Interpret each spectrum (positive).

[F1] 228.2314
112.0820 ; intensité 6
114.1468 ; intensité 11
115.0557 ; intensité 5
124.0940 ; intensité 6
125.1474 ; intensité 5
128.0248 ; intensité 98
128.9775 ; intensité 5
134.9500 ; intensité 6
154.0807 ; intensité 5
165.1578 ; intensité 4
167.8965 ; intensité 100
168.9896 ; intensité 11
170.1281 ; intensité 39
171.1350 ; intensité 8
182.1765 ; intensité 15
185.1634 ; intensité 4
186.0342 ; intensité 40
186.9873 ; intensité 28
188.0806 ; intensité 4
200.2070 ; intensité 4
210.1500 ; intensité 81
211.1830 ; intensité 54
Ion formula probably C14H30NO+. This scan alone may not settle the call. Much of the strong signal is not assigned to this ion. tR 4769 s.

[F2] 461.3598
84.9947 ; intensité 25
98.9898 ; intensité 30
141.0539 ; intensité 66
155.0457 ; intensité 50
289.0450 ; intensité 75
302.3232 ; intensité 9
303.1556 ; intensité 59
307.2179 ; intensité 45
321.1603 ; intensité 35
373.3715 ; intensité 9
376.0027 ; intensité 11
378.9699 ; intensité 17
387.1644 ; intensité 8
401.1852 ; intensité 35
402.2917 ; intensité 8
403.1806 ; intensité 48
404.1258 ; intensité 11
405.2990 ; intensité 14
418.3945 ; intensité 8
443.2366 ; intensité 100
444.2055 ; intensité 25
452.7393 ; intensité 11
Ion formula probably C29H49O4+. This scan alone may not settle the call. Much of the strong signal is not assigned to this ion. tR 4775 s.

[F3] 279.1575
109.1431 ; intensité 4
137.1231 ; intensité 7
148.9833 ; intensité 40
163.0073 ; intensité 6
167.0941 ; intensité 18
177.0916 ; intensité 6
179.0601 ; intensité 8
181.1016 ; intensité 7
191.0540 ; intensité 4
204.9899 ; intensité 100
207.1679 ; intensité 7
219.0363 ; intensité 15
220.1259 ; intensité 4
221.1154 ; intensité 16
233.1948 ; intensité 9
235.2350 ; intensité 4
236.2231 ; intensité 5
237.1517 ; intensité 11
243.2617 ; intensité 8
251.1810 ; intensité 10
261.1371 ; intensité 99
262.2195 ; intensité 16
The ion is C16H23O4+. This scan alone may not settle the call. Much of the strong signal is not assigned to this ion. tR 4776 s.

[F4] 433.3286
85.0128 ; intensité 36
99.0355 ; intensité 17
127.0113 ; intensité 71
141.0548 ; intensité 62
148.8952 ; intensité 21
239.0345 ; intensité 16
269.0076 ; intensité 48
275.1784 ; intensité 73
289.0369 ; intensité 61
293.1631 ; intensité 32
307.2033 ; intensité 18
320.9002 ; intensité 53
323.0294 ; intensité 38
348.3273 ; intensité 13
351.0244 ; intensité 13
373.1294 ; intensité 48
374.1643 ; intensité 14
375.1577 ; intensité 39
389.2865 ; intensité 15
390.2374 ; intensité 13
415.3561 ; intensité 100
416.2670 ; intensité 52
Ion formula probably C27H45O4+. Much of the strong signal is not assigned to this ion. tR 4784 s.

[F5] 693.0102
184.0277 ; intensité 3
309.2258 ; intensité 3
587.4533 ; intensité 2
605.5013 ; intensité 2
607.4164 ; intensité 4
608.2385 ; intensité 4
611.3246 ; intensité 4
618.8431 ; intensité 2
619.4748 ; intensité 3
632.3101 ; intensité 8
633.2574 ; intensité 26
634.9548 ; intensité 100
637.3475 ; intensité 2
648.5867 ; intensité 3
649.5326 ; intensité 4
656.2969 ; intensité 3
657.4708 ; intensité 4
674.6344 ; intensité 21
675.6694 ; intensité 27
Reads as inorganic or metal-containing ion. This scan alone may not settle the call. Confidence 0.78. tR 4785 s.

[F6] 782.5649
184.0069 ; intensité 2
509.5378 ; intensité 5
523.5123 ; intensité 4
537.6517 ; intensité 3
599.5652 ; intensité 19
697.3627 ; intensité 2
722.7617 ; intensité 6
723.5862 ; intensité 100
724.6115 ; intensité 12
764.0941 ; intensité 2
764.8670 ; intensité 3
Ion formula probably C44H81NO8P+. Much of the strong signal is not assigned to this ion. tR 4786 s.

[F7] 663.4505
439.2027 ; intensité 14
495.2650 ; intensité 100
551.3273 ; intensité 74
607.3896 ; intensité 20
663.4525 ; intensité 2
Tentatively Tris(2,4-di-tert-butylphenyl)phosphate, CC(C)(C)c1ccc(OP(=O)(Oc2ccc(C(C)(C)C)cc2C(C)(C)C)Oc2ccc(C(C)(C)C)cc2C(C)(C)C)c(C(C)(C)C)c1 (C42H63O4P, [M+H]+). Class: Organic phosphoric acids and derivatives. Confidence 0.54. tR 4787 s.
Ranked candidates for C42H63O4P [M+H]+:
- Tris(2,4-di-tert-butylphenyl)phosphate, CC(C)(C)c1ccc(OP(=O)(Oc2ccc(C(C)(C)C)cc2C(C)(C)C)Oc2ccc(C(C)(C)C)cc2C(C)(C)C)c(C(C)(C)C)c1 0.54
- tris(3,5-ditert-butylphenyl) phosphate, CC(C)(C)c1cc(OP(=O)(Oc2cc(C(C)(C)C)cc(C(C)(C)C)c2)Oc2cc(C(C)(C)C)cc(C(C)(C)C)c2)cc(C(C)(C)C)c1 0.04
- none of these 0.42
Fragment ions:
- 663.4525 precursor
- 607.3896 C38H56O4P+ (C4H8 lost)
- 551.3273 C34H48O4P+
- 495.2650 C30H40O4P+
- 439.2027 C26H32O4P+

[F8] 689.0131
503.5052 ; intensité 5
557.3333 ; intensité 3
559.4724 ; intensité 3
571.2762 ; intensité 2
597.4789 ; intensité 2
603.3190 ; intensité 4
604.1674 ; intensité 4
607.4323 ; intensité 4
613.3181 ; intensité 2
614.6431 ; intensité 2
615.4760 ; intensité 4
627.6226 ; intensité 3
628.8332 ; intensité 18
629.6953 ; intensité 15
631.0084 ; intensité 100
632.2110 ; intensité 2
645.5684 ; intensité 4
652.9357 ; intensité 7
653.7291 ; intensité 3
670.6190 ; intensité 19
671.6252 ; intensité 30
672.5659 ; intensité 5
Reads as inorganic or metal-containing ion. This scan alone may not settle the call. Confidence 0.76. tR 4793 s.

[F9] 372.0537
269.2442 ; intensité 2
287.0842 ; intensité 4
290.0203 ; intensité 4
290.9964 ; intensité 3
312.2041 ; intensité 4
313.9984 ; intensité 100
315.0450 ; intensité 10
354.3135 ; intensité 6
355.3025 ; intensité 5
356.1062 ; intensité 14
Reads as inorganic or metal-containing ion. This scan alone may not settle the call. Confidence 0.63. tR 4794 s.

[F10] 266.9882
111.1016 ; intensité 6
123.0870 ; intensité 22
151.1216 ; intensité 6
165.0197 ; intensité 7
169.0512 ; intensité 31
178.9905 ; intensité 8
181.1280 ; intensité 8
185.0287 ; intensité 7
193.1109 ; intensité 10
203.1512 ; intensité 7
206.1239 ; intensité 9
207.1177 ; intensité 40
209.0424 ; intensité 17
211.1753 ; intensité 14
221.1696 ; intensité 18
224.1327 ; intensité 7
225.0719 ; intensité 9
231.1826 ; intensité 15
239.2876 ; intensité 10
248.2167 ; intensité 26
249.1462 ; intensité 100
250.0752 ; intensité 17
Reads as inorganic or metal-containing ion. This scan alone may not settle the call. Confidence 0.78. tR 4798 s.

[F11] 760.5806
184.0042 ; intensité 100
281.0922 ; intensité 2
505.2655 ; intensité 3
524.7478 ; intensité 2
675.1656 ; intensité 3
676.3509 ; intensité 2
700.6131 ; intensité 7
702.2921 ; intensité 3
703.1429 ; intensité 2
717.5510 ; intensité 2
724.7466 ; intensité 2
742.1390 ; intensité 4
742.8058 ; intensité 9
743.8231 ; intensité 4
Ion formula probably C42H83NO8P+. This scan alone may not settle the call. tR 4800 s.

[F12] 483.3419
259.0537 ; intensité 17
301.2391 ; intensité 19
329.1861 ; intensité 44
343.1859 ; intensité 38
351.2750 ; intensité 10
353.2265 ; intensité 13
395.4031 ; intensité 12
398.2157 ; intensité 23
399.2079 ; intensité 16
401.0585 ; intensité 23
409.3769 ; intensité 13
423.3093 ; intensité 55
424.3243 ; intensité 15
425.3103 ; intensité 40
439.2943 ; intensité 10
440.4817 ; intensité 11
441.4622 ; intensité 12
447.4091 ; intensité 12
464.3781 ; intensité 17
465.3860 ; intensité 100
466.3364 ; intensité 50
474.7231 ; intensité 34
The ion is C29H48NaO4+. This scan alone may not settle the call. tR 4803 s.

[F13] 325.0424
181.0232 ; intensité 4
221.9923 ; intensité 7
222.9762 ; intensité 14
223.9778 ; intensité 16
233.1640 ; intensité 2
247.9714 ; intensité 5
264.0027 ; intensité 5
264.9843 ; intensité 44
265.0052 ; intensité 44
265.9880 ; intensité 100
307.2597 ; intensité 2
Likely calcium adduct ion: CaC16H15NO2S+. Confidence 0.63. tR 4805 s.

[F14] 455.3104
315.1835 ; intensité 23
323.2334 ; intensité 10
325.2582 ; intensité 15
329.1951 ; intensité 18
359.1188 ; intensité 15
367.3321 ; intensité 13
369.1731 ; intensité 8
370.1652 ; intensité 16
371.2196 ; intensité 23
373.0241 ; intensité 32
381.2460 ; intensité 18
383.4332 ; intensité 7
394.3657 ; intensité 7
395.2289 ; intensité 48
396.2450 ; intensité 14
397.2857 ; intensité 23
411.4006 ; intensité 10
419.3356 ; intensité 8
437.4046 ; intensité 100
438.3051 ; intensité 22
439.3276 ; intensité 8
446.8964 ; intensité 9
Ion formula probably C27H44NaO4+. Another ion of the same compound would help confirm this. tR 4809 s.

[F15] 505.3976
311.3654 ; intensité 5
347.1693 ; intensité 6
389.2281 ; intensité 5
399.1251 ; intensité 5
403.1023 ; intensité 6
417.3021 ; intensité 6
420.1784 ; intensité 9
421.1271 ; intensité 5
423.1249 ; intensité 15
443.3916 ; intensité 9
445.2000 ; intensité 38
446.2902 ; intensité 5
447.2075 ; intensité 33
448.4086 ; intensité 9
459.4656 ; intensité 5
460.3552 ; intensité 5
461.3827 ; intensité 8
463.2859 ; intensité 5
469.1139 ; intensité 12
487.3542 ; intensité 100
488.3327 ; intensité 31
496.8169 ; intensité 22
Ion formula probably C30H53N2O4+. This scan alone may not settle the call. tR 4815 s.

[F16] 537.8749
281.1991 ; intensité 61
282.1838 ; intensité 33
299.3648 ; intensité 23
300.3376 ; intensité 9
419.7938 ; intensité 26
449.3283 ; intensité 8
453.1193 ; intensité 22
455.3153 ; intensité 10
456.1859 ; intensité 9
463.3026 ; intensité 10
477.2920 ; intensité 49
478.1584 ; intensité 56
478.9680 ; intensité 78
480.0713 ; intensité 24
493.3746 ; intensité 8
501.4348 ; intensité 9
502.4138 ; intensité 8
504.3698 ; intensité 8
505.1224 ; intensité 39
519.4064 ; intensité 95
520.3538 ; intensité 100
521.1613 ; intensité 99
Reads as inorganic or metal-containing ion. This scan alone may not settle the call. Confidence 0.77. tR 4820 s.

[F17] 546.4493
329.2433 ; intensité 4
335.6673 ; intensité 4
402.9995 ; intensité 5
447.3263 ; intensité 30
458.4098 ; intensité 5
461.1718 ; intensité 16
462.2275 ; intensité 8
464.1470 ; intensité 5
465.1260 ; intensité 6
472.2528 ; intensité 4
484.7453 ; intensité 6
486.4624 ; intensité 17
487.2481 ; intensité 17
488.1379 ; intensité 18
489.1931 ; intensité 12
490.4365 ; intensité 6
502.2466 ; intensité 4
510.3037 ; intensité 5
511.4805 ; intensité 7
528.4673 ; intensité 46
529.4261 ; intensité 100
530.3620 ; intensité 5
Ion formula probably C34H60NO4+. tR 4823 s.

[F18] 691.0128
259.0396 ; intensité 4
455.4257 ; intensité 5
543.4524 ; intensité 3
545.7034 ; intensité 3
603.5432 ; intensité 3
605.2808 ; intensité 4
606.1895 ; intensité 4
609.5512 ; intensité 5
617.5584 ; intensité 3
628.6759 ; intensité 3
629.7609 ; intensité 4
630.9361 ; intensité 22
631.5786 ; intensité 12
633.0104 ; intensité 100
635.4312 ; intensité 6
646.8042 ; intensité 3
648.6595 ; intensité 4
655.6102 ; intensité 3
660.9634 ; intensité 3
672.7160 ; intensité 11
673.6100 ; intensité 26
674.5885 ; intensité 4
Reads as inorganic or metal-containing ion. This scan alone may not settle the call. Confidence 0.78. tR 4828 s.

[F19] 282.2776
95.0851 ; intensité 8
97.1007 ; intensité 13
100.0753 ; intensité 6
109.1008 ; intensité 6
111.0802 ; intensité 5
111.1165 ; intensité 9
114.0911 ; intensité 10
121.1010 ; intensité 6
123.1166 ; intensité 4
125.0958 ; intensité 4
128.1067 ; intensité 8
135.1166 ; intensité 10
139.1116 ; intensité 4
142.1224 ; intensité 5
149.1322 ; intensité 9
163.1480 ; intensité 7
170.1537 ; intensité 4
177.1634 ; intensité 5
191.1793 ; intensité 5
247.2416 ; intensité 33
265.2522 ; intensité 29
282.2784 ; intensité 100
A weak lead: FA 18:1 amide, C18H35NO, [M+H]+. Confidence 0.61. tR 4833 s.
Fragment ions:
- 282.2784 precursor
- 265.2522 C18H33O+ (NH3 lost)
- 247.2416 C18H31+ (H2O + NH3 lost)
- 170.1537 C10H20NO+
- 149.1322 C11H17+
- 142.1224 C8H16NO+
- 139.1116 C9H15O+
- 135.1166 C10H15+
- 128.1067 C7H14NO+
- 125.0958 C8H13O+
- 123.1166 C9H15+
- 121.1010 C9H13+
- 114.0911 C6H12NO+
- 111.1165 C8H15+
- 111.0802 C7H11O+
- 109.1008 C8H13+
- 100.0753 C5H10NO+
- 97.1007 C7H13+
- 95.0851 C7H11+

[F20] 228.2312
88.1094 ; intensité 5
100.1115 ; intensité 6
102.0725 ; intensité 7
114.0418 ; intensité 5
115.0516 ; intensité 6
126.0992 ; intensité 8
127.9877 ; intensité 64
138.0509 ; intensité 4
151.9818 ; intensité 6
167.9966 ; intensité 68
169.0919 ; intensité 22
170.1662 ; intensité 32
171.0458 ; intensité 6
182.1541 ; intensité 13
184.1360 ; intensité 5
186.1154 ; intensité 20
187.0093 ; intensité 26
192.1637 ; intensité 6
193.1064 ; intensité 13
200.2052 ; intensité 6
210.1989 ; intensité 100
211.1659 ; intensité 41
Ion formula probably C14H30NO+. Much of the strong signal is not assigned to this ion. tR 4836 s.

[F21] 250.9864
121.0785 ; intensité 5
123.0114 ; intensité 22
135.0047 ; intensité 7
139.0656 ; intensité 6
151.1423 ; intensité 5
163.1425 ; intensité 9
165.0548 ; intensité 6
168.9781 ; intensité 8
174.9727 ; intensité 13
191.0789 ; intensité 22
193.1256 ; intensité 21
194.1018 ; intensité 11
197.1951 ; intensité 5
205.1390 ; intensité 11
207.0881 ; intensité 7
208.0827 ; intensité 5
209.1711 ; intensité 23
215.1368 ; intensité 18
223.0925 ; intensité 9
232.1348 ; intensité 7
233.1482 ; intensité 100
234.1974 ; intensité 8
Reads as inorganic or metal-containing ion. This scan alone may not settle the call. Confidence 0.78. tR 4838 s.

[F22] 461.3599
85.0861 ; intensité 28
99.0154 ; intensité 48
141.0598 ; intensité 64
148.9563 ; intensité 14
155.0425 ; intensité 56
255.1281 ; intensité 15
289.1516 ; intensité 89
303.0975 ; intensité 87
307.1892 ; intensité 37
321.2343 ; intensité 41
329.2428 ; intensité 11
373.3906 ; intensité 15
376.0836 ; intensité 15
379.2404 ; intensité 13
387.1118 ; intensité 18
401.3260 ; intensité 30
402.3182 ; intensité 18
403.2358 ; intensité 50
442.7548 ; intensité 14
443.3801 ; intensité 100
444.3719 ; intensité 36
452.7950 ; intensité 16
Ion formula probably C29H49O4+. This scan alone may not settle the call. Much of the strong signal is not assigned to this ion. tR 4842 s.

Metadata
Organism or sample type: Homo sapiens
Acquired on: LTQ Orbitrap Velos
Run details: method: lipidomics, positive mode; material: Calu-3 2B4 cells; time: 0 hours; treatment: MERS-CoV expressing RFP infection
Title: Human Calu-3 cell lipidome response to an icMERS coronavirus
